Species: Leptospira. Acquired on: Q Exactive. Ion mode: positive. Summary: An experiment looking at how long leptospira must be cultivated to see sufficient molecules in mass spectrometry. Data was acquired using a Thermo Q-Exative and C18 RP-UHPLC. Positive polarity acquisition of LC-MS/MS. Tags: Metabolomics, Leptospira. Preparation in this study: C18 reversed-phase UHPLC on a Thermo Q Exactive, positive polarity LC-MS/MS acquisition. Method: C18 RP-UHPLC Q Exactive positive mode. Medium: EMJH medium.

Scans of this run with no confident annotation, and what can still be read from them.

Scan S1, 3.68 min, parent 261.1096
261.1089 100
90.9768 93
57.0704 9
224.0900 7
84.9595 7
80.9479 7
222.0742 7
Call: Composition C13H18NaO4+; not identified further. This ion alone may not settle the call.

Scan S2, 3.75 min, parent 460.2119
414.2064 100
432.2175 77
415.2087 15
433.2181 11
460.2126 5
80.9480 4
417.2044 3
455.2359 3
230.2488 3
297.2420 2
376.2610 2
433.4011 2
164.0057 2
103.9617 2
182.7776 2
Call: Losses from the precursor: CO to 432.2175, CH2O2 to 414.2064. Candidate ion formulas, none certain: C20H34N3O7S+ (53% of fragment height).

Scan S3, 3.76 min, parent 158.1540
158.1541 100 precursor
102.0914 38 C5H12NO+
57.0704 12 C4H9+
125.0027 11
128.9506 10
55.9349 9
146.9611 5
135.9459 5
106.9919 4
76.9281 4
117.9594 4
97.0077 4
153.9561 3
97.0649 2
90.9478 2
88.9683 1
90.9768 1
116.1070 1
95.0853 1
56.9654 1
125.9613 1
107.9502 1
Call: C9H20NO+; most likely C9H19NO as [M+H]+. No structure assigned.
Candidates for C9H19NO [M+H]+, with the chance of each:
0.06 3-methyl-N-(2-methylpropyl)butanamide, CC(C)CNC(=O)CC(C)C
0.06 N-(2-methylpropyl)pentanamide, CCCCC(=O)NCC(C)C
0.05 N,N-dibutylformamide, CCCCN(C=O)CCCC
0.83 something else

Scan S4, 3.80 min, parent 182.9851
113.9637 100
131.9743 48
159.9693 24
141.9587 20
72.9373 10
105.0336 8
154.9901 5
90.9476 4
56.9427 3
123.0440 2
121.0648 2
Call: Likely inorganic or metal-containing ion.

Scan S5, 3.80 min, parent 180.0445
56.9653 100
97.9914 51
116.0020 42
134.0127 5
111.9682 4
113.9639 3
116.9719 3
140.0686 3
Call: Probably not a sample metabolite as such: calcium adduct ion, CaC6H10N3O+.

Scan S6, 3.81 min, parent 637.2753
311.2576 100 C19H35O3+
312.2609 17
69.0702 14 C5H9+
81.0701 14 C6H9+
95.0856 12 C7H11+
83.0857 12 C6H11+
97.1012 10 C7H13+
121.1012 8 C9H13+
67.0546 8 C5H7+
55.0547 7 C4H7+
135.1168 6 C10H15+
57.0704 6 C4H9+
57.0340 6 C3H5O+
109.1012 5 C8H13+
123.1169 4
93.0699 4
155.0105 4
107.0856 4
149.1326 3
71.0858 3
111.1168 3
237.2213 2
Call: Best ion formula, uncertain: C25H51O14P2+. This ion alone may not settle the call.

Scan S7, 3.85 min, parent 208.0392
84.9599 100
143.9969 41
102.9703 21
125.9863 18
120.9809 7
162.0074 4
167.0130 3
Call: Probably not a sample metabolite as such: calcium adduct ion, CaC7H10N3O2+.

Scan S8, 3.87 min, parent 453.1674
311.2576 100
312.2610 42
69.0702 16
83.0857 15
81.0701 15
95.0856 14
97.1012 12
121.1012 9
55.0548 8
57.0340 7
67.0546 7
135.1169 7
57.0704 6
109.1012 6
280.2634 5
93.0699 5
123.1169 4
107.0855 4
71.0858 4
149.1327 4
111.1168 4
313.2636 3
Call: By mass alone: 135.1169 C10H15+, 121.1012 C9H13+, 109.1012 C8H13+, 97.1012 C7H13+, 95.0856 C7H11+, 83.0857 C6H11+, 81.0701 C6H9+, 69.0702 C5H9+, 67.0546 C5H7+, 57.0704 C4H9+, 57.0340 C3H5O+, 55.0548 C4H7+.
